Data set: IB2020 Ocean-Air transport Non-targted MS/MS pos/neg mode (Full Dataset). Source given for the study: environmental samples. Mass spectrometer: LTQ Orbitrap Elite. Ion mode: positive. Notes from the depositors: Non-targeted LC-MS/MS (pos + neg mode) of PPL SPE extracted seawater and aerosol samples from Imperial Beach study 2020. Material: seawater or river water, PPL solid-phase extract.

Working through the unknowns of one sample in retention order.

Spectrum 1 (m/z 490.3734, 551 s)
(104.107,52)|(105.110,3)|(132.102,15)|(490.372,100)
[M+H]+ of C26H51NO7; probably LDGCC 16:0, CCCCCCCCCCCCCCCC(=O)OCC(O)COC(OCC[N+](C)(C)C)C(=O)[O-] or a near isomer. Estimated probability 0.84.
Chance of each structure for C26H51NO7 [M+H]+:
- 84% LDGCC 16:0, CCCCCCCCCCCCCCCC(=O)OCC(O)COC(OCC[N+](C)(C)C)C(=O)[O-]
- 16% not listed
Assigned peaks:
- 104.107 = C5H14NO+
- 132.102 = C6H14NO2+
- 490.372 = precursor

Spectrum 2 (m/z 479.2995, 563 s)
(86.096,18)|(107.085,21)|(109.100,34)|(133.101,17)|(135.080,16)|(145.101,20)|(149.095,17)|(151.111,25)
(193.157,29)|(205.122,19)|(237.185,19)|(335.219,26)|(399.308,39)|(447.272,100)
Losses from the precursor: CH4O to 447.272. Small ions: 151.111 C10H15O+, 145.101 C11H13+, 135.080 C9H11O+, 133.101 C10H13+, 109.100 C8H13+, 107.085 C8H11+, 86.096 C5H12N+. Often a marker: 86.096 (leucine or isoleucine immonium); isomers are possible.

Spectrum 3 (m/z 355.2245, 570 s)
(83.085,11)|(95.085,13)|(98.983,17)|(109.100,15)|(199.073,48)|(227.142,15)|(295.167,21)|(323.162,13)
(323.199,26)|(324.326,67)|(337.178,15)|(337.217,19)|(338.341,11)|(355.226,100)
Best ion formula, uncertain: C23H31O3+.

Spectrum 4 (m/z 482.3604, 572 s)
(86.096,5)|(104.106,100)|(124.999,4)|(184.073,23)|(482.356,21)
Likely the lipid LPC O-16:0 (C24H52NO6P, [M+H]+). Estimated probability 0.84.
Assigned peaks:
- 86.096 = C5H12N+
- 104.106 = C5H14NO+
- 184.073 = C5H15NO4P+
- 482.356 = precursor

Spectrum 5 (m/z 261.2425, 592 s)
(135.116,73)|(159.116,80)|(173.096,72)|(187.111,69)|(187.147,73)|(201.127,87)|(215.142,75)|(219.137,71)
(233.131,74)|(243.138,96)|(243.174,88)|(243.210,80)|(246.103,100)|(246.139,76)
Composition C15H33O3+; not identified further. A better scan would help confirm this.

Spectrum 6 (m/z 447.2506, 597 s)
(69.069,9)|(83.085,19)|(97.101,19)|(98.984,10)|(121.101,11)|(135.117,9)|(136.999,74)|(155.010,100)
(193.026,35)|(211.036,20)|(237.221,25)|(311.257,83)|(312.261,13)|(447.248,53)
Best ion formula, uncertain: C22H40O7P+. Estimated probability 0.78.
Assigned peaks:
- 69.069 = C5H9+
- 83.085 = C6H11+
- 97.101 = C7H13+
- 98.984 = H4O4P+
- 121.101 = C9H13+
- 135.117 = C10H15+
- 136.999 = C3H6O4P+
- 155.010 = C3H8O5P+
- 193.026 = C6H10O5P+
- 211.036 = C6H12O6P+
- 237.221 = C16H29O+
- 311.257 = C19H35O3+
- 447.248 = precursor

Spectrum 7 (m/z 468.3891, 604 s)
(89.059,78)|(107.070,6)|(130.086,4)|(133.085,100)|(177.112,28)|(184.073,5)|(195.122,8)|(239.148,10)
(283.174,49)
Likely formula C24H50O7 ([M+NH4]+, ion C24H54NO7+). Class: Organooxygen compounds. Estimated probability 0.84.
Chance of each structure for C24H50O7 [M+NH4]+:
- 38% Hexaethylene glycol monododecyl ether, CCCCCCCCCCCCOCCOCCOCCOCCOCCOCCO
- 5% CCCCCCCCCCC(C)OCCOCCOCCOCCOCCOCCO (in silico)
- 57% not listed
Assigned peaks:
- 107.070 = C4H11O3+
- 195.122 = C8H19O5+
- 239.148 = C10H23O6+
- 283.174 = C12H27O7+

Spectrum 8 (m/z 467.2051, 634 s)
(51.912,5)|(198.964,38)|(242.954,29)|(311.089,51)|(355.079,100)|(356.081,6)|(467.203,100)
Tentative formulas, best first: C21H32N4O6P+ (78% of fragment height).
